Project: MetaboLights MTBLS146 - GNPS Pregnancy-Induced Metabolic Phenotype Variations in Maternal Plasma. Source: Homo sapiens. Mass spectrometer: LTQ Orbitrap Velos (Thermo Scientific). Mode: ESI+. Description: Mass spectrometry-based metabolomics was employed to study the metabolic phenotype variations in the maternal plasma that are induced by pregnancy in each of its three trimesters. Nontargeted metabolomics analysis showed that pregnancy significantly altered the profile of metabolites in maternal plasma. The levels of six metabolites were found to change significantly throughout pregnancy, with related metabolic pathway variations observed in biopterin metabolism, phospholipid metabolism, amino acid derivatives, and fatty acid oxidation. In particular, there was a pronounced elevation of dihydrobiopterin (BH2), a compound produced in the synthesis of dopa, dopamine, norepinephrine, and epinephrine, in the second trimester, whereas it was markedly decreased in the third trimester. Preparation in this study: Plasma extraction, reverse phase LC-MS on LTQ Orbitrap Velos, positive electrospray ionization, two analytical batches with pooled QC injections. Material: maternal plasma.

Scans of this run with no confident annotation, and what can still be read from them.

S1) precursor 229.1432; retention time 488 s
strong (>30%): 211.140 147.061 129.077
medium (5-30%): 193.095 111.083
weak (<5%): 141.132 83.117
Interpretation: Best ion formula, uncertain: C12H21O4+. This scan alone may not settle the call. Some main peaks are unassigned, so the spectrum may be mixed.

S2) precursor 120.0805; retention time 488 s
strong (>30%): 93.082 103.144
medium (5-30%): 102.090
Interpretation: Best ion formula, uncertain: C8H10N+. This scan alone may not settle the call. Some main peaks are unassigned, so the spectrum may be mixed.

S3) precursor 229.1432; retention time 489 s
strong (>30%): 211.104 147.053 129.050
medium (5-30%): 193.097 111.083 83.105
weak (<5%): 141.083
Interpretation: Ion formula C12H21O4+; adduct and structure open. This scan alone may not settle the call. Some main peaks are unassigned, so the spectrum may be mixed.

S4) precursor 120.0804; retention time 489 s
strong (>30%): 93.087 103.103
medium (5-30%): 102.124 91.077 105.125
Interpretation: Best ion formula, uncertain: C8H10N+. This scan alone may not settle the call. Some main peaks are unassigned, so the spectrum may be mixed.

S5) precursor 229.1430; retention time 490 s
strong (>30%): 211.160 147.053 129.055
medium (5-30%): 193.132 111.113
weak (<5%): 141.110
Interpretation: Best ion formula, uncertain: C12H21O4+. This scan alone may not settle the call. Some main peaks are unassigned, so the spectrum may be mixed.

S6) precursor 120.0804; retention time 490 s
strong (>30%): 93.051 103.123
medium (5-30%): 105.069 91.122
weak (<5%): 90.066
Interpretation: Best ion formula, uncertain: C8H10N+. This scan alone may not settle the call. Some main peaks are unassigned, so the spectrum may be mixed.

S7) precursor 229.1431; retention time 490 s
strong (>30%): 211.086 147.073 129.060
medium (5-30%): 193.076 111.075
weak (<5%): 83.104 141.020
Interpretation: Best ion formula, uncertain: C12H21O4+. This scan alone may not settle the call. Some main peaks are unassigned, so the spectrum may be mixed.

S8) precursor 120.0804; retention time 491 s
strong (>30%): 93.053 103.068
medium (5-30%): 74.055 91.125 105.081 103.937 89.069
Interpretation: Best ion formula, uncertain: C8H10N+. This scan alone may not settle the call. Some main peaks are unassigned, so the spectrum may be mixed.

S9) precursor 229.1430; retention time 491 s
strong (>30%): 211.134 [C12H19O3+] 147.045 129.049
medium (5-30%): 193.072 111.058
weak (<5%): 83.099 141.080
Interpretation: Ion C12H21O4+, likely [M+H]+ of C12H20O4; structure open. This scan alone may not settle the call. (p = 0.72)

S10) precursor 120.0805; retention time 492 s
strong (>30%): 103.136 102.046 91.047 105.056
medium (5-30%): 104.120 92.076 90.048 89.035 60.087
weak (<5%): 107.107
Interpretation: Best ion formula, uncertain: C8H10N+. This scan alone may not settle the call. Some main peaks are unassigned, so the spectrum may be mixed.

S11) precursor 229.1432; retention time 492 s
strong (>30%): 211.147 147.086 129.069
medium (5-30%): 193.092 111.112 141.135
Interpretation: Best ion formula, uncertain: C12H21O4+. This scan alone may not settle the call. Some main peaks are unassigned, so the spectrum may be mixed.

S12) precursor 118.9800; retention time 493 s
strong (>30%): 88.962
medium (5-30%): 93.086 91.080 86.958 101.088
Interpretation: Likely inorganic or metal-containing ion. This scan alone may not settle the call. (p = 0.78)

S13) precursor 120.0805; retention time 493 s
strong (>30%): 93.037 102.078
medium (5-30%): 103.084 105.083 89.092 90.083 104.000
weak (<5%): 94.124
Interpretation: Best ion formula, uncertain: C8H10N+. This scan alone may not settle the call. Some main peaks are unassigned, so the spectrum may be mixed.

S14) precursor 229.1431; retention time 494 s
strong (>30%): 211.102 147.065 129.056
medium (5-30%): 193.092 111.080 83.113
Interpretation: Ion formula C12H21O4+; adduct and structure open. This scan alone may not settle the call. Some main peaks are unassigned, so the spectrum may be mixed.

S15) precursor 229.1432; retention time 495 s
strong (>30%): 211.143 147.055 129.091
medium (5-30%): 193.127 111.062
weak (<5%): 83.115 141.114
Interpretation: Best ion formula, uncertain: C12H21O4+. This scan alone may not settle the call. Some main peaks are unassigned, so the spectrum may be mixed.
